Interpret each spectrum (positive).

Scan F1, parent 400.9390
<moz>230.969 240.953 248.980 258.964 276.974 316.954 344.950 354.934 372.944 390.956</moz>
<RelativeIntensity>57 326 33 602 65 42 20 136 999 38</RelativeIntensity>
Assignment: Reads as inorganic or metal-containing ion. tR 0.6 min.

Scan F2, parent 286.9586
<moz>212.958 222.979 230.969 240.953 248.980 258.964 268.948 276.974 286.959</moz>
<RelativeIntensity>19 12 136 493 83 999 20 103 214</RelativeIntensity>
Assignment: Reads as inorganic or metal-containing ion. tR 0.6 min.

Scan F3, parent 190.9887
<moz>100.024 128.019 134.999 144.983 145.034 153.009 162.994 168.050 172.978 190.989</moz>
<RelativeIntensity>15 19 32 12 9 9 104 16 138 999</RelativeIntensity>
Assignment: Best ion formula, uncertain: C6H4N2NaO2S+. This scan alone may not settle the call. tR 0.6 min.
Peak formulas, by exact mass: 134.999: C4H4N2NaS+ (loss of C2O2) | 162.994: C5H4N2NaOS+ (loss of CO) | 190.989: precursor

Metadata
Source given for the study: environmental samples
Instrument: Q Exactive
Setting: coral reef
Material: reef water dissolved organic matter
Title: Moorea2021 Diel PearlJam Recharge
